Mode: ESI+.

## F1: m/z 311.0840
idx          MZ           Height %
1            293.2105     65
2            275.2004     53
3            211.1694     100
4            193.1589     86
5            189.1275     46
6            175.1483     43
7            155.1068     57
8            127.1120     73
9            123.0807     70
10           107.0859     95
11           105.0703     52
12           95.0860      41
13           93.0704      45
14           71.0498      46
Tentative composition C12H15N4O4S+. This scan alone may not settle the call. It comes off at 4.1 min.
Assigned peaks: 71.0498 = C4H7O+; 93.0704 = C7H9+; 95.0860 = C7H11+; 105.0703 = C8H9+; 107.0859 = C8H11+; 123.0807 = C8H11O+; 155.1068 = C9H15O2+; 189.1275 = C11H15N3+•

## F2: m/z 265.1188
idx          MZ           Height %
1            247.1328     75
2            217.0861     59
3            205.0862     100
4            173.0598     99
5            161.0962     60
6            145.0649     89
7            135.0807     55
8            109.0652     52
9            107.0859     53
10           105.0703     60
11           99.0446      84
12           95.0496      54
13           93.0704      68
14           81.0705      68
Tentative composition C13H17N2O4+. It comes off at 4.1 min.
Assigned peaks: 81.0705 = C6H9+; 93.0704 = C7H9+; 95.0496 = C6H7O+; 99.0446 = C5H7O2+; 105.0703 = C8H9+; 107.0859 = C8H11+; 109.0652 = C7H9O+; 135.0807 = C9H11O+; 145.0649 = C10H9O+; 161.0962 = C11H13O+; 173.0598 = C11H9O2+ loss of C2H8N2O2; 205.0862 = C12H13O3+ loss of CH4N2O

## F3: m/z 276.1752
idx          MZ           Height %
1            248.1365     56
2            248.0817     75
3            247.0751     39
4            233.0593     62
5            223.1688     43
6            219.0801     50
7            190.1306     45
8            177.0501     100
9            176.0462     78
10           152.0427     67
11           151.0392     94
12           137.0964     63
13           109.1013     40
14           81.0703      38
Tentative composition C20H22N+. This scan alone may not settle the call. It comes off at 4.0 min.

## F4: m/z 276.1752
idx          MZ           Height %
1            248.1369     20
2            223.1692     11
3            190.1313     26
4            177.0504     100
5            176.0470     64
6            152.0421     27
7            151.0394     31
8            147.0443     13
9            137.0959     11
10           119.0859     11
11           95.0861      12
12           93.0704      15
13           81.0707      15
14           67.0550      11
Tentative composition C20H22N+. This scan alone may not settle the call. It comes off at 4.1 min.

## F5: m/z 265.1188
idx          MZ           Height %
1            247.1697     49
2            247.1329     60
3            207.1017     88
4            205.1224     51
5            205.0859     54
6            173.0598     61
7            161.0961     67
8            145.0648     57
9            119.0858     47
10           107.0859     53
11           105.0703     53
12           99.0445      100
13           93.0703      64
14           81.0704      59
Likely Phenylacetylglutamine, NC(=O)CCC(NC(=O)Cc1ccccc1)C(=O)O (C13H16N2O4, [M+H]+). Likely class: Carboxylic acids and derivatives. This scan alone may not settle the call. It comes off at 4.1 min.
Chance of each structure for C13H16N2O4 [M+H]+: Phenylacetylglutamine, NC(=O)CCC(NC(=O)Cc1ccccc1)C(=O)O: 0.75; (2-phenylacetyl) (2S)-2,5-diamino-5-oxopentanoate, NC(=O)CCC(N)C(=O)OC(=O)Cc1ccccc1: 0.04; not listed: 0.21
Assigned peaks: 81.0704 = C6H9+; 93.0703 = C7H9+; 99.0445 = C5H7O2+; 105.0703 = C8H9+; 107.0859 = C8H11+; 119.0858 = C9H11+; 145.0648 = C10H9O+; 161.0961 = C11H13O+; 173.0598 = C11H9O2+ loss of C2H8N2O2; 205.0859 = C12H13O3+ loss of CH4N2O; 207.1017 = C12H15O3+ loss of CH2N2O

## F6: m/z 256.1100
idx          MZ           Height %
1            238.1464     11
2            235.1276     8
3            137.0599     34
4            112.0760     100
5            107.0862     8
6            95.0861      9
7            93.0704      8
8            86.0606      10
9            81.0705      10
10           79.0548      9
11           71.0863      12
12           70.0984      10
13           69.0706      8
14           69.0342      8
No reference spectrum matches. Formula candidates: C13H19ClNO2+ (75% of fragment height); C14H14N3O2+ (75% of fragment height). Fragments with one fitting formula: 107.0862 C8H11+, 95.0861 C7H11+, 93.0704 C7H9+, 86.0606 C4H8NO+, 81.0705 C6H9+, 79.0548 C6H7+, 71.0863 C5H11+, 69.0706 C5H9+, 69.0342 C4H5O+. It comes off at 4.1 min.

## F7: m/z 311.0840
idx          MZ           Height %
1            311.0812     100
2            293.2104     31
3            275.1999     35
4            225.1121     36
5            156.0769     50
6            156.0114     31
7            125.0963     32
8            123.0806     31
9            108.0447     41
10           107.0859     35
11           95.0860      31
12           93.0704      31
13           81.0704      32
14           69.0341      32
[M+H]+ of C12H14N4O4S; probably Sulfadimethoxine, COc1cc(NS(=O)(=O)c2ccc(N)cc2)nc(OC)n1 or a near isomer. This scan alone may not settle the call. It comes off at 4.0 min.
Chance of each structure for C12H14N4O4S [M+H]+: Sulfadimethoxine, COc1cc(NS(=O)(=O)c2ccc(N)cc2)nc(OC)n1: 0.35; Sulfadoxine, COc1ncnc(NS(=O)(=O)c2ccc(N)cc2)c1OC: 0.07; sulphamoprine, COc1cc(OC)nc(NS(=O)(=O)c2ccc(N)cc2)n1: 0.05; not listed: 0.53
Assigned peaks: 69.0341 = C4H5O+; 81.0704 = C6H9+; 93.0704 = C7H9+; 95.0860 = C7H11+; 107.0859 = C8H11+; 108.0447 = C6H6NO+; 123.0806 = C8H11O+; 125.0963 = C8H13O+; 156.0114 = C6H6NO2S+; 156.0769 = C6H10N3O2+; 225.1121 = C10H15N3O3+•; 311.0812 = precursor

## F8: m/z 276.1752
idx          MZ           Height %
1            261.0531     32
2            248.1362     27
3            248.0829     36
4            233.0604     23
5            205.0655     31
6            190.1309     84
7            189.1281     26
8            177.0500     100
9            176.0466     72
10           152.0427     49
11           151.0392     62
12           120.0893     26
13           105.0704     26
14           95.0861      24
Tentative composition C20H22N+. This scan alone may not settle the call. It comes off at 4.1 min.

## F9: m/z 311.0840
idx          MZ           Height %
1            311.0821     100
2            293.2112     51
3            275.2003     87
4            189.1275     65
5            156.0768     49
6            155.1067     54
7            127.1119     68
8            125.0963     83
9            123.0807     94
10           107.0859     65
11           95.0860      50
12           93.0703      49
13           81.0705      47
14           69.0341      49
[M+H]+ of C12H14N4O4S; probably Sulfadimethoxine, COc1cc(NS(=O)(=O)c2ccc(N)cc2)nc(OC)n1 or a near isomer. This scan alone may not settle the call. It comes off at 4.1 min.
Chance of each structure for C12H14N4O4S [M+H]+: Sulfadimethoxine, COc1cc(NS(=O)(=O)c2ccc(N)cc2)nc(OC)n1: 0.35; Sulfadoxine, COc1ncnc(NS(=O)(=O)c2ccc(N)cc2)c1OC: 0.07; sulphamoprine, COc1cc(OC)nc(NS(=O)(=O)c2ccc(N)cc2)n1: 0.05; not listed: 0.53
Assigned peaks: 69.0341 = C4H5O+; 81.0705 = C6H9+; 93.0703 = C7H9+; 95.0860 = C7H11+; 107.0859 = C8H11+; 123.0807 = C8H11O+; 125.0963 = C8H13O+; 155.1067 = C9H15O2+; 156.0768 = C6H10N3O2+; 189.1275 = C11H15N3+•; 311.0821 = precursor

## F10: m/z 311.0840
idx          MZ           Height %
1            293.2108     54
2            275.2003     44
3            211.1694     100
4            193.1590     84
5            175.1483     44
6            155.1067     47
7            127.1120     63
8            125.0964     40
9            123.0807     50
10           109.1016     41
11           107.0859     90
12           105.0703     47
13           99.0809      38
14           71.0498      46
Tentative composition C12H15N4O4S+. This scan alone may not settle the call. It comes off at 4.1 min.
Assigned peaks: 71.0498 = C4H7O+; 99.0809 = C6H11O+; 105.0703 = C8H9+; 107.0859 = C8H11+; 109.1016 = C8H13+; 123.0807 = C8H11O+; 125.0964 = C8H13O+; 155.1067 = C9H15O2+

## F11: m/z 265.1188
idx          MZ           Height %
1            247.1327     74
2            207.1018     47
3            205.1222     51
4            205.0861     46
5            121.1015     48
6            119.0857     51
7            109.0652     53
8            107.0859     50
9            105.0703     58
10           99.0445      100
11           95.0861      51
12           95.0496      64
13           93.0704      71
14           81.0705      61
Likely Phenylacetylglutamine, NC(=O)CCC(NC(=O)Cc1ccccc1)C(=O)O (C13H16N2O4, [M+H]+). Likely class: Carboxylic acids and derivatives. This scan alone may not settle the call. It comes off at 4.1 min.
Chance of each structure for C13H16N2O4 [M+H]+: Phenylacetylglutamine, NC(=O)CCC(NC(=O)Cc1ccccc1)C(=O)O: 0.74; NC(=O)CCC(NC(=O)C=CC1C=CC=C1)C(=O)O (in silico): 0.03; not listed: 0.23
Assigned peaks: 81.0705 = C6H9+; 93.0704 = C7H9+; 95.0496 = C6H7O+; 95.0861 = C7H11+; 99.0445 = C5H7O2+; 105.0703 = C8H9+; 107.0859 = C8H11+; 109.0652 = C7H9O+; 119.0857 = C9H11+; 121.1015 = C9H13+; 205.0861 = C12H13O3+ loss of CH4N2O; 207.1018 = C12H15O3+ loss of CH2N2O

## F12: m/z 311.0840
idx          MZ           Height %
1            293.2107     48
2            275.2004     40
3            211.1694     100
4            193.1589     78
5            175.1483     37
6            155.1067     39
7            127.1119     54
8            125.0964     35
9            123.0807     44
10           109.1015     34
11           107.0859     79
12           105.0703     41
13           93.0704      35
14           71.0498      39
Tentative composition C12H15N4O4S+. This scan alone may not settle the call. It comes off at 4.1 min.
Assigned peaks: 71.0498 = C4H7O+; 93.0704 = C7H9+; 105.0703 = C8H9+; 107.0859 = C8H11+; 109.1015 = C8H13+; 123.0807 = C8H11O+; 125.0964 = C8H13O+; 155.1067 = C9H15O2+

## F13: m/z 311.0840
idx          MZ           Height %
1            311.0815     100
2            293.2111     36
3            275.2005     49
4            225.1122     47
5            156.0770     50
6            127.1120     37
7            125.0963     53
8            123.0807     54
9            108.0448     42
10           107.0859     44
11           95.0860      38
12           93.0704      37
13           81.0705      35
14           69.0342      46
[M+H]+ of C12H14N4O4S; probably Sulfadimethoxine, COc1cc(NS(=O)(=O)c2ccc(N)cc2)nc(OC)n1 or a near isomer. This scan alone may not settle the call. It comes off at 4.1 min.
Chance of each structure for C12H14N4O4S [M+H]+: Sulfadimethoxine, COc1cc(NS(=O)(=O)c2ccc(N)cc2)nc(OC)n1: 0.35; Sulfadoxine, COc1ncnc(NS(=O)(=O)c2ccc(N)cc2)c1OC: 0.07; sulphamoprine, COc1cc(OC)nc(NS(=O)(=O)c2ccc(N)cc2)n1: 0.05; not listed: 0.53
Assigned peaks: 69.0342 = C4H5O+; 81.0705 = C6H9+; 93.0704 = C7H9+; 95.0860 = C7H11+; 107.0859 = C8H11+; 108.0448 = C6H6NO+; 123.0807 = C8H11O+; 125.0963 = C8H13O+; 156.0770 = C6H10N3O2+; 225.1122 = C10H15N3O3+•; 311.0815 = precursor

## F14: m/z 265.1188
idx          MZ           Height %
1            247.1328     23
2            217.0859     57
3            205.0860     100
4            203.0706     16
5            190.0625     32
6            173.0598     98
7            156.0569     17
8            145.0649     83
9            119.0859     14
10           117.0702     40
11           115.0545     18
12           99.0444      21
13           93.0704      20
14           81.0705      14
Tentative composition C13H17N2O4+. It comes off at 4.0 min.
Assigned peaks: 81.0705 = C6H9+; 93.0704 = C7H9+; 99.0444 = C5H7O2+; 115.0545 = C9H7+; 117.0702 = C9H9+; 119.0859 = C9H11+; 145.0649 = C10H9O+; 156.0569 = C11H8O+•; 173.0598 = C11H9O2+ loss of C2H8N2O2; 190.0625 = C11H10O3+•; 203.0706 = C12H11O3+ loss of CH6N2O; 205.0860 = C12H13O3+ loss of CH4N2O

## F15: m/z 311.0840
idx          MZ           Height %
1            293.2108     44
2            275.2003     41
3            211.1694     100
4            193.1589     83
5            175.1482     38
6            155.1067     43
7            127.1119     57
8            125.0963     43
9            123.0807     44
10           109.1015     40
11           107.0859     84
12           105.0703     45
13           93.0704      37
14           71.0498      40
Tentative composition C12H15N4O4S+. This scan alone may not settle the call. It comes off at 4.1 min.
Assigned peaks: 71.0498 = C4H7O+; 93.0704 = C7H9+; 105.0703 = C8H9+; 107.0859 = C8H11+; 109.1015 = C8H13+; 123.0807 = C8H11O+; 125.0963 = C8H13O+; 155.1067 = C9H15O2+

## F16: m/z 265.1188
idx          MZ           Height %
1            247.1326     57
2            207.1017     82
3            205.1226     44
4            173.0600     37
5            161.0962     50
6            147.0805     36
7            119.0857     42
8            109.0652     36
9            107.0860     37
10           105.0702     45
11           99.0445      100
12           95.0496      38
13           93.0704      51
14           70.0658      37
Likely Phenylacetylglutamine, NC(=O)CCC(NC(=O)Cc1ccccc1)C(=O)O (C13H16N2O4, [M+H]+). Likely class: Carboxylic acids and derivatives. This scan alone may not settle the call. It comes off at 4.1 min.
Chance of each structure for C13H16N2O4 [M+H]+: Phenylacetylglutamine, NC(=O)CCC(NC(=O)Cc1ccccc1)C(=O)O: 0.74; NC(=O)CCC(NC(=O)C=CC1C=CC=C1)C(=O)O (in silico): 0.03; not listed: 0.23
Assigned peaks: 70.0658 = C4H8N+; 93.0704 = C7H9+; 95.0496 = C6H7O+; 99.0445 = C5H7O2+; 105.0702 = C8H9+; 107.0860 = C8H11+; 109.0652 = C7H9O+; 119.0857 = C9H11+; 147.0805 = C10H11O+; 161.0962 = C11H13O+; 173.0600 = C11H9O2+ loss of C2H8N2O2; 207.1017 = C12H15O3+ loss of CH2N2O

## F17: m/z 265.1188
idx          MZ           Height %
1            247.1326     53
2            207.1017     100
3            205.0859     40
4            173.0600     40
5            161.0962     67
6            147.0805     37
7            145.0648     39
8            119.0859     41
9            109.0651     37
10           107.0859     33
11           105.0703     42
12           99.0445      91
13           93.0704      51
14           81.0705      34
Likely Phenylacetylglutamine, NC(=O)CCC(NC(=O)Cc1ccccc1)C(=O)O (C13H16N2O4, [M+H]+). Likely class: Carboxylic acids and derivatives. This scan alone may not settle the call. It comes off at 4.1 min.
Chance of each structure for C13H16N2O4 [M+H]+: Phenylacetylglutamine, NC(=O)CCC(NC(=O)Cc1ccccc1)C(=O)O: 0.75; (2-phenylacetyl) (2S)-2,5-diamino-5-oxopentanoate, NC(=O)CCC(N)C(=O)OC(=O)Cc1ccccc1: 0.04; not listed: 0.21
Assigned peaks: 81.0705 = C6H9+; 93.0704 = C7H9+; 99.0445 = C5H7O2+; 105.0703 = C8H9+; 107.0859 = C8H11+; 109.0651 = C7H9O+; 119.0859 = C9H11+; 145.0648 = C10H9O+; 147.0805 = C10H11O+; 161.0962 = C11H13O+; 173.0600 = C11H9O2+ loss of C2H8N2O2; 205.0859 = C12H13O3+ loss of CH4N2O; 207.1017 = C12H15O3+ loss of CH2N2O

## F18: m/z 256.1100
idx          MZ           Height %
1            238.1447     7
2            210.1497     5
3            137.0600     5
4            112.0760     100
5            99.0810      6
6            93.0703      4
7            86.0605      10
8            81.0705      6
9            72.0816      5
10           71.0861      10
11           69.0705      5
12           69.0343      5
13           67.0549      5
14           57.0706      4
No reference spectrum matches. Formula candidates: C13H19ClNO2+ (80% of fragment height). Fragments with one fitting formula: 99.0810 C6H11O+, 86.0605 C4H8NO+, 81.0705 C6H9+, 71.0861 C5H11+, 69.0343 C4H5O+. It comes off at 4.1 min.

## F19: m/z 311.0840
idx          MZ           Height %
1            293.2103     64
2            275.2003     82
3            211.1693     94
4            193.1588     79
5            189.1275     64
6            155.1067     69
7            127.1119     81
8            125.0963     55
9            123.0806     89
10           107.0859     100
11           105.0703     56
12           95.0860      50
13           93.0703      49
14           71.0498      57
[M+H]+ of C12H14N4O4S; probably Sulfadimethoxine, COc1cc(NS(=O)(=O)c2ccc(N)cc2)nc(OC)n1 or a near isomer. This scan alone may not settle the call. It comes off at 4.1 min.
Chance of each structure for C12H14N4O4S [M+H]+: Sulfadimethoxine, COc1cc(NS(=O)(=O)c2ccc(N)cc2)nc(OC)n1: 0.31; Sulfadoxine, COc1ncnc(NS(=O)(=O)c2ccc(N)cc2)c1OC: 0.06; sulphamoprine, COc1cc(OC)nc(NS(=O)(=O)c2ccc(N)cc2)n1: 0.05; not listed: 0.58
Assigned peaks: 71.0498 = C4H7O+; 93.0703 = C7H9+; 95.0860 = C7H11+; 105.0703 = C8H9+; 107.0859 = C8H11+; 123.0806 = C8H11O+; 125.0963 = C8H13O+; 155.1067 = C9H15O2+; 189.1275 = C11H15N3+•

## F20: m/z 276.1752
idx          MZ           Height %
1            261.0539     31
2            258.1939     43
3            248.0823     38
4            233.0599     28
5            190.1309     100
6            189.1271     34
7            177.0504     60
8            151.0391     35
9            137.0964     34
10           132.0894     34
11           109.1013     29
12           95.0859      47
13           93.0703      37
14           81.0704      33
Tentative composition C20H22N+. This scan alone may not settle the call. It comes off at 4.1 min.

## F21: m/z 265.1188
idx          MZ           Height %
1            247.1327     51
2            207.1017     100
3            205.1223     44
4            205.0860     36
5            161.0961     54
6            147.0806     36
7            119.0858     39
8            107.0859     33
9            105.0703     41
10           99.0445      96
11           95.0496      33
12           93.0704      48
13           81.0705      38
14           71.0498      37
Likely Phenylacetylglutamine, NC(=O)CCC(NC(=O)Cc1ccccc1)C(=O)O (C13H16N2O4, [M+H]+). Likely class: Carboxylic acids and derivatives. This scan alone may not settle the call. It comes off at 4.1 min.
Chance of each structure for C13H16N2O4 [M+H]+: Phenylacetylglutamine, NC(=O)CCC(NC(=O)Cc1ccccc1)C(=O)O: 0.75; (2-phenylacetyl) (2S)-2,5-diamino-5-oxopentanoate, NC(=O)CCC(N)C(=O)OC(=O)Cc1ccccc1: 0.04; not listed: 0.21
Assigned peaks: 71.0498 = C4H7O+; 81.0705 = C6H9+; 93.0704 = C7H9+; 95.0496 = C6H7O+; 99.0445 = C5H7O2+; 105.0703 = C8H9+; 107.0859 = C8H11+; 119.0858 = C9H11+; 147.0806 = C10H11O+; 161.0961 = C11H13O+; 205.0860 = C12H13O3+ loss of CH4N2O; 207.1017 = C12H15O3+ loss of CH2N2O

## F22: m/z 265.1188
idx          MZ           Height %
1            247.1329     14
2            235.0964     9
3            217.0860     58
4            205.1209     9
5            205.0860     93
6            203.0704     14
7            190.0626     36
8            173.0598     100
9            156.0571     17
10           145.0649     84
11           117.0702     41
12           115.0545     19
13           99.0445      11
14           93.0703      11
C13H17N2O4+; most likely C13H16N2O4 as [M+H]+. No structure assigned. It comes off at 4.0 min.
Assigned peaks: 93.0703 = C7H9+; 99.0445 = C5H7O2+; 115.0545 = C9H7+; 117.0702 = C9H9+; 145.0649 = C10H9O+; 156.0571 = C11H8O+•; 173.0598 = C11H9O2+ loss of C2H8N2O2; 190.0626 = C11H10O3+•; 203.0704 = C12H11O3+ loss of CH6N2O; 205.0860 = C12H13O3+ loss of CH4N2O

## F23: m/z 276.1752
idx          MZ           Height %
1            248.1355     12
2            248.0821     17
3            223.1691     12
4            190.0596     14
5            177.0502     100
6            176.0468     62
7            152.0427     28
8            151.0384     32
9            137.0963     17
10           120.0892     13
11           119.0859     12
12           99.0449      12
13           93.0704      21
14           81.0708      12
Tentative composition C20H22N+. This scan alone may not settle the call. It comes off at 4.1 min.

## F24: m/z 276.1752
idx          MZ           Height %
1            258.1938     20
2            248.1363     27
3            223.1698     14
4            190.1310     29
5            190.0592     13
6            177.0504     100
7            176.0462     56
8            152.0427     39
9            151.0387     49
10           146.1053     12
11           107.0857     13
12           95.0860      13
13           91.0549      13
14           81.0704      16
Tentative composition C20H22N+. This scan alone may not settle the call. It comes off at 4.1 min.

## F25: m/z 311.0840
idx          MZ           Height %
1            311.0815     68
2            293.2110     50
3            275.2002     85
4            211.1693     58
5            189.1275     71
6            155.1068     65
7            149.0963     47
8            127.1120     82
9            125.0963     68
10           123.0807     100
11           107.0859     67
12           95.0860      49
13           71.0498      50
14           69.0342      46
[M+H]+ of C12H14N4O4S; probably Sulfadimethoxine, COc1cc(NS(=O)(=O)c2ccc(N)cc2)nc(OC)n1 or a near isomer. This scan alone may not settle the call. It comes off at 4.1 min.
Chance of each structure for C12H14N4O4S [M+H]+: Sulfadimethoxine, COc1cc(NS(=O)(=O)c2ccc(N)cc2)nc(OC)n1: 0.31; Sulfadoxine, COc1ncnc(NS(=O)(=O)c2ccc(N)cc2)c1OC: 0.06; sulphamoprine, COc1cc(OC)nc(NS(=O)(=O)c2ccc(N)cc2)n1: 0.05; not listed: 0.58
Assigned peaks: 69.0342 = C4H5O+; 71.0498 = C4H7O+; 95.0860 = C7H11+; 107.0859 = C8H11+; 123.0807 = C8H11O+; 125.0963 = C8H13O+; 149.0963 = C10H13O+; 155.1068 = C9H15O2+; 189.1275 = C11H15N3+•; 311.0815 = precursor

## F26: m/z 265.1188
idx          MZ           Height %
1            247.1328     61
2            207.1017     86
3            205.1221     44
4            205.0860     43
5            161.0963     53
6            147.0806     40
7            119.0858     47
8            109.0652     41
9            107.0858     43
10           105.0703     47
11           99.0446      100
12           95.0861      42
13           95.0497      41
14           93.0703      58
Likely Phenylacetylglutamine, NC(=O)CCC(NC(=O)Cc1ccccc1)C(=O)O (C13H16N2O4, [M+H]+). Likely class: Carboxylic acids and derivatives. This scan alone may not settle the call. It comes off at 4.1 min.
Chance of each structure for C13H16N2O4 [M+H]+: Phenylacetylglutamine, NC(=O)CCC(NC(=O)Cc1ccccc1)C(=O)O: 0.74; NC(=O)CCC(NC(=O)C=CC1C=CC=C1)C(=O)O (in silico): 0.03; not listed: 0.23
Assigned peaks: 93.0703 = C7H9+; 95.0497 = C6H7O+; 95.0861 = C7H11+; 99.0446 = C5H7O2+; 105.0703 = C8H9+; 107.0858 = C8H11+; 109.0652 = C7H9O+; 119.0858 = C9H11+; 147.0806 = C10H11O+; 161.0963 = C11H13O+; 205.0860 = C12H13O3+ loss of CH4N2O; 207.1017 = C12H15O3+ loss of CH2N2O

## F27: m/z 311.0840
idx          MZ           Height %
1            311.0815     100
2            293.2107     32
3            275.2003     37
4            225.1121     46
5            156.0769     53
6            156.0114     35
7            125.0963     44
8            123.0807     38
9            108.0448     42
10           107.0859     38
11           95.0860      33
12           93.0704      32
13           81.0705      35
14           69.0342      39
[M+H]+ of C12H14N4O4S; probably Sulfadimethoxine, COc1cc(NS(=O)(=O)c2ccc(N)cc2)nc(OC)n1 or a near isomer. This scan alone may not settle the call. It comes off at 4.1 min.
Chance of each structure for C12H14N4O4S [M+H]+: Sulfadimethoxine, COc1cc(NS(=O)(=O)c2ccc(N)cc2)nc(OC)n1: 0.35; Sulfadoxine, COc1ncnc(NS(=O)(=O)c2ccc(N)cc2)c1OC: 0.07; sulphamoprine, COc1cc(OC)nc(NS(=O)(=O)c2ccc(N)cc2)n1: 0.05; not listed: 0.53
Assigned peaks: 69.0342 = C4H5O+; 81.0705 = C6H9+; 93.0704 = C7H9+; 95.0860 = C7H11+; 107.0859 = C8H11+; 108.0448 = C6H6NO+; 123.0807 = C8H11O+; 125.0963 = C8H13O+; 156.0114 = C6H6NO2S+; 156.0769 = C6H10N3O2+; 225.1121 = C10H15N3O3+•; 311.0815 = precursor

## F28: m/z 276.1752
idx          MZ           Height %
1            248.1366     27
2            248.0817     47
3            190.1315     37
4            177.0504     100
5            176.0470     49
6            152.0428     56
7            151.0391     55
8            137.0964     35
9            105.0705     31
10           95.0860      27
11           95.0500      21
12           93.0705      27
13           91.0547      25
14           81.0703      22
Tentative composition C20H22N+. This scan alone may not settle the call. It comes off at 4.1 min.

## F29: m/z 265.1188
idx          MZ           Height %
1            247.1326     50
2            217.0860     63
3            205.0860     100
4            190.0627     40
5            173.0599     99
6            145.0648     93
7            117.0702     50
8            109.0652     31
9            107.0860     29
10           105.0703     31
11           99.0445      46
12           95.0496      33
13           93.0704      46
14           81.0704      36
Tentative composition C13H17N2O4+. It comes off at 4.1 min.
Assigned peaks: 81.0704 = C6H9+; 93.0704 = C7H9+; 95.0496 = C6H7O+; 99.0445 = C5H7O2+; 105.0703 = C8H9+; 107.0860 = C8H11+; 109.0652 = C7H9O+; 117.0702 = C9H9+; 145.0648 = C10H9O+; 173.0599 = C11H9O2+ loss of C2H8N2O2; 190.0627 = C11H10O3+•; 205.0860 = C12H13O3+ loss of CH4N2O

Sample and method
Source given for the study: chemicals
MS platform: Q Exactive Plus
Study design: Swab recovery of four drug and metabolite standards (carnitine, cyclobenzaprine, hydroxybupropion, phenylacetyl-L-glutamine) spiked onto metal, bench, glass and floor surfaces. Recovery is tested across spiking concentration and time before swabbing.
Sample: dose: 0.0005 uM; setting: Metal surface; material: cyclobenzaprine; time: 45 min
Title: Swabbing Project Massive Documents data
Keywords: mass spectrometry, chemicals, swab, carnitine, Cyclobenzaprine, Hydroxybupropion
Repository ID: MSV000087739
